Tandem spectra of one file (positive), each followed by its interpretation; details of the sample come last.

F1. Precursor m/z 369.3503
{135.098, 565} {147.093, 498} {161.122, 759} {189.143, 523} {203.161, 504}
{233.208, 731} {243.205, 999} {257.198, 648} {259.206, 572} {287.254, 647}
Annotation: Ion formula probably C27H45+. This scan alone may not settle the call. Some main peaks are unassigned, so the spectrum may be mixed. It comes off at 1744 s.

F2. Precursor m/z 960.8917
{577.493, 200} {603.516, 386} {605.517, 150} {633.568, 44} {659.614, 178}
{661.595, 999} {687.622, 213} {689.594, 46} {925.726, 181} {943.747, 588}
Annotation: Ion formula C61H118NO6+; adduct and structure open. This scan alone may not settle the call. It comes off at 1799 s.

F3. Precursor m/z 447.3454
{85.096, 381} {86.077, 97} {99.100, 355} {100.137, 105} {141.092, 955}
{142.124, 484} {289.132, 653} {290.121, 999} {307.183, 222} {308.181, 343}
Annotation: Ion formula probably C28H47O4+. Some main peaks are unassigned, so the spectrum may be mixed. It comes off at 1767 s.

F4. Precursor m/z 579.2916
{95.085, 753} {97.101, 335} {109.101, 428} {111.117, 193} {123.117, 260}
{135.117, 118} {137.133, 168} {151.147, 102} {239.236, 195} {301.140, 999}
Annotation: Ion formula probably C32H44NaO8+. It comes off at 1827 s.
Peak assignments: 95.085 = C7H11+ | 97.101 = C7H13+ | 109.101 = C8H13+ | 111.117 = C8H15+ | 123.117 = C9H15+ | 135.117 = C10H15+ | 137.133 = C10H17+ | 151.147 = C11H19+ | 239.236 = C16H31O+ | 301.140 = C16H22NaO4+

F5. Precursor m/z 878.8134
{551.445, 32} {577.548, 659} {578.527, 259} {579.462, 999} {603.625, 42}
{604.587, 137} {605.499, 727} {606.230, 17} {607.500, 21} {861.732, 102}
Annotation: Ion formula probably C55H108NO6+. Some main peaks are unassigned, so the spectrum may be mixed. It comes off at 1730 s.

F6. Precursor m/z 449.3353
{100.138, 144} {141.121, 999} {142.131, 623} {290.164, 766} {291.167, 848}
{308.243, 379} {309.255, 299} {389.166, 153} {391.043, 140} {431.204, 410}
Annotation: Ion formula probably C26H45N2O4+. This scan alone may not settle the call. Some main peaks are unassigned, so the spectrum may be mixed. It comes off at 1804 s.

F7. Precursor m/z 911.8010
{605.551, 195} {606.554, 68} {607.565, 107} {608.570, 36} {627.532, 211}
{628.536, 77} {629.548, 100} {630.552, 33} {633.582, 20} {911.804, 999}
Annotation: Likely formula C57H108O6 ([M+Na]+, ion C57H108NaO6+). Class: Glycerolipids. It comes off at 1754 s.
Peak assignments: 605.551 = C39H73O4+ | 607.565 = C39H75O4+ | 627.532 = C39H72NaO4+ | 633.582 = C41H77O4+ | 911.804 = C57H108NaO6+ precursor

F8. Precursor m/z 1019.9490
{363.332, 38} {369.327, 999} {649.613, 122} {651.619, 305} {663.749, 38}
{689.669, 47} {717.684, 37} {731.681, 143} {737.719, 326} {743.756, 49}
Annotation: Ion formula probably C72H123O2+. This scan alone may not settle the call. Some main peaks are unassigned, so the spectrum may be mixed. It comes off at 1743 s.

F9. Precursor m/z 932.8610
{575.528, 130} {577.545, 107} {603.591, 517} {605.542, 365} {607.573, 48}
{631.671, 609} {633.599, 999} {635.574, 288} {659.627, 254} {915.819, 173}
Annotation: Ion formula probably C59H114NO6+. This scan alone may not settle the call. It comes off at 1756 s.

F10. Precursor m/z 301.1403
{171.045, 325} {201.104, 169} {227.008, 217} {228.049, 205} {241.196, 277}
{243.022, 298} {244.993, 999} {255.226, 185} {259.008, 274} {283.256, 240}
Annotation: Ion formula probably C16H22NaO4+. This scan alone may not settle the call. It comes off at 1877 s.

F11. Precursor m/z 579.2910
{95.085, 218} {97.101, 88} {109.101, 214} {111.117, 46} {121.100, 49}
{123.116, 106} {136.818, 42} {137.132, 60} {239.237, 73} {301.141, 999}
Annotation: Ion formula probably C32H44NaO8+. It comes off at 1898 s.
Peak assignments: 95.085 = C7H11+ | 97.101 = C7H13+ | 109.101 = C8H13+ | 111.117 = C8H15+ | 121.100 = C9H13+ | 123.116 = C9H15+ | 137.132 = C10H17+ | 239.237 = C16H31O+ | 301.141 = C16H22NaO4+

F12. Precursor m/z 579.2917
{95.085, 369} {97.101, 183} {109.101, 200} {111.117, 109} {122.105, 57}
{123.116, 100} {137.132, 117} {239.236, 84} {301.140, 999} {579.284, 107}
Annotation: Ion formula probably C32H44NaO8+. It comes off at 1874 s.
Peak assignments: 95.085 = C7H11+ | 97.101 = C7H13+ | 109.101 = C8H13+ | 111.117 = C8H15+ | 123.116 = C9H15+ | 137.132 = C10H17+ | 239.236 = C16H31O+ | 301.140 = C16H22NaO4+

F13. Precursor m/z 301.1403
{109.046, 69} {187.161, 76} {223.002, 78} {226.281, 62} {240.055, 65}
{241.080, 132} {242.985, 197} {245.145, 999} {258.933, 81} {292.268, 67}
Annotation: Ion formula probably C16H22NaO4+. This scan alone may not settle the call. It comes off at 1825 s.

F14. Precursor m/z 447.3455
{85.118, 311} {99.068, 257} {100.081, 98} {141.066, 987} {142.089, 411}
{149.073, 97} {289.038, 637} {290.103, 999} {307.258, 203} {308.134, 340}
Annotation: Ion formula probably C28H47O4+. This scan alone may not settle the call. Some main peaks are unassigned, so the spectrum may be mixed. It comes off at 1824 s.

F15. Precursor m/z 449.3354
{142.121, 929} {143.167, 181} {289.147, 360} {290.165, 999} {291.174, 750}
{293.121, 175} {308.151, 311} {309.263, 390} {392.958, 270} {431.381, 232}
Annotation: Ion formula probably C26H45N2O4+. This scan alone may not settle the call. Some main peaks are unassigned, so the spectrum may be mixed. It comes off at 1763 s.

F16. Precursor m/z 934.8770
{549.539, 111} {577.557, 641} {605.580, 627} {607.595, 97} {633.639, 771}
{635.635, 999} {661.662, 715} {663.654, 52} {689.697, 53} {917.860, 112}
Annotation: Ion formula probably C59H116NO6+. It comes off at 1803 s.
Peak assignments: 577.557 = C38H73O3+ | 635.635 = C42H83O3+

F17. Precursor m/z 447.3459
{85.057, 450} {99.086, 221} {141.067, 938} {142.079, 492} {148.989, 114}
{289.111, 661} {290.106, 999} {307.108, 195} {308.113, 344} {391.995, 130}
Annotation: Ion formula probably C28H47O4+. This scan alone may not settle the call. Some main peaks are unassigned, so the spectrum may be mixed. It comes off at 1847 s.

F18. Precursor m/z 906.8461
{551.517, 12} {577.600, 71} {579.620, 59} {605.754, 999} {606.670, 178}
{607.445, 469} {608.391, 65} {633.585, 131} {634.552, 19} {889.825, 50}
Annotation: Ion formula probably C57H112NO6+. It comes off at 1751 s.

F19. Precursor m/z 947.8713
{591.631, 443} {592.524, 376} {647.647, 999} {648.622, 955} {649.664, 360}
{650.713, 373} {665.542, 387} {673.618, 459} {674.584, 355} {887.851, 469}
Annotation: Ion formula probably C59H115N2O6+. This scan alone may not settle the call. It comes off at 1757 s.

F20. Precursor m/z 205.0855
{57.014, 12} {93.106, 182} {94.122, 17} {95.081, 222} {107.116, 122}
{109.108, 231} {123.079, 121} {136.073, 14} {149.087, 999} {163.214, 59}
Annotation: Ion formula C12H13O3+; adduct and structure open. This scan alone may not settle the call. Some main peaks are unassigned, so the spectrum may be mixed. It comes off at 1740 s.

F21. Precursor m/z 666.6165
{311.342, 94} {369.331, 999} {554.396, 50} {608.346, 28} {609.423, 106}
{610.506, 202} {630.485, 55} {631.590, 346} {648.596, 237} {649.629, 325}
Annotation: Ion formula probably C45H80NO2+. This scan alone may not settle the call. Some main peaks are unassigned, so the spectrum may be mixed. It comes off at 1727 s.

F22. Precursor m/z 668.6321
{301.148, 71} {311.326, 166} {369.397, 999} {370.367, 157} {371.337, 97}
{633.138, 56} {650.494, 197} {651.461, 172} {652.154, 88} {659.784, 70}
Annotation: Ion formula C45H82NO2+; adduct and structure open. This scan alone may not settle the call. It comes off at 1751 s.
Peak assignments: 370.367 = C23H48NO2+

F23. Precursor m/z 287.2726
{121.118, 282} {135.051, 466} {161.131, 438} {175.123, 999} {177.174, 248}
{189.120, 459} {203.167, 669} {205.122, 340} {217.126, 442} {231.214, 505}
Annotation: Ion formula C21H35+; adduct and structure open. This scan alone may not settle the call. Some main peaks are unassigned, so the spectrum may be mixed. It comes off at 1749 s.

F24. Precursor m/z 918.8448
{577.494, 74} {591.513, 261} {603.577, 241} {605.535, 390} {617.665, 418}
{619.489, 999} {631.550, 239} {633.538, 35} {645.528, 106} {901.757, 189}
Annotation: Ion formula C58H112NO6+; adduct and structure open. This scan alone may not settle the call. Some main peaks are unassigned, so the spectrum may be mixed. It comes off at 1731 s.

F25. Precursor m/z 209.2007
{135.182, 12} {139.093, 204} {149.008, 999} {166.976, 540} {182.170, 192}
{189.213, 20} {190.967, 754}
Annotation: Ion formula C13H25N2+; adduct and structure open. This scan alone may not settle the call. Some main peaks are unassigned, so the spectrum may be mixed. It comes off at 1814 s.

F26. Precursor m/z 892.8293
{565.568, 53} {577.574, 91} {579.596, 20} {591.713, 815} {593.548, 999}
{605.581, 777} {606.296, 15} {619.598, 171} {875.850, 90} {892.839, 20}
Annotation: Ion formula probably C56H110NO6+. It comes off at 1724 s.

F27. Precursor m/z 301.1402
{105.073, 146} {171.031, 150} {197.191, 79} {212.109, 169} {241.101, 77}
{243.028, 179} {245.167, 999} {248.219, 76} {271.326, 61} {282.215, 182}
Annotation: Ion formula probably C16H22NaO4+. This scan alone may not settle the call. It comes off at 1774 s.

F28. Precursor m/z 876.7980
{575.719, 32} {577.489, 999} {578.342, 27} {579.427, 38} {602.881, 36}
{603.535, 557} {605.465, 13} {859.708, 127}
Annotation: Ion formula probably C55H106NO6+. This scan alone may not settle the call. Some main peaks are unassigned, so the spectrum may be mixed. It comes off at 1726 s.

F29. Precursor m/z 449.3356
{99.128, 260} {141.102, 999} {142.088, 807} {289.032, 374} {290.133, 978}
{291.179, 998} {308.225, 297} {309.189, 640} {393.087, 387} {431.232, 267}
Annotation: Ion formula probably C26H45N2O4+. Some main peaks are unassigned, so the spectrum may be mixed. It comes off at 1881 s.

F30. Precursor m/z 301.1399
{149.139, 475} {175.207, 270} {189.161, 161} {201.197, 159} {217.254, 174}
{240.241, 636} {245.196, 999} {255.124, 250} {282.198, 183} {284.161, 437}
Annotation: Ion formula probably C16H22NaO4+. This scan alone may not settle the call. It comes off at 1722 s.

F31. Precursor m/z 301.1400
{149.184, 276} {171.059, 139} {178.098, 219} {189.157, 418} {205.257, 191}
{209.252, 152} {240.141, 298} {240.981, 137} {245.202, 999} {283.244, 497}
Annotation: Ion formula probably C16H22NaO4+. This scan alone may not settle the call. It comes off at 1753 s.

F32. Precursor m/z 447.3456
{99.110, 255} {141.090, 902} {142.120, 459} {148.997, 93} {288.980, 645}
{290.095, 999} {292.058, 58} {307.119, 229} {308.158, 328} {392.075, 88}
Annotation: Ion formula probably C28H47O4+. Some main peaks are unassigned, so the spectrum may be mixed. It comes off at 1894 s.

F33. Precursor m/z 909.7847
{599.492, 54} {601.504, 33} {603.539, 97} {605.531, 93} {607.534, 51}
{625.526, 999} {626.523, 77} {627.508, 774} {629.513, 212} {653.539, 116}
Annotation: Ion formula probably C57H106NaO6+. Some main peaks are unassigned, so the spectrum may be mixed. It comes off at 1723 s.

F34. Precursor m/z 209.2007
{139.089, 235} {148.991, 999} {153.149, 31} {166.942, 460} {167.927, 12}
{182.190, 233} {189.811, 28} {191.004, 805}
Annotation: Ion formula C13H25N2+; adduct and structure open. This scan alone may not settle the call. Some main peaks are unassigned, so the spectrum may be mixed. It comes off at 1779 s.

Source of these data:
Species: Homo sapiens
Preparation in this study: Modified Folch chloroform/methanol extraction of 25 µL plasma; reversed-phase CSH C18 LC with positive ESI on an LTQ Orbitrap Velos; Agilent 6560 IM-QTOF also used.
Material: plasma
Extract: modified Folch chloroform/methanol
Method: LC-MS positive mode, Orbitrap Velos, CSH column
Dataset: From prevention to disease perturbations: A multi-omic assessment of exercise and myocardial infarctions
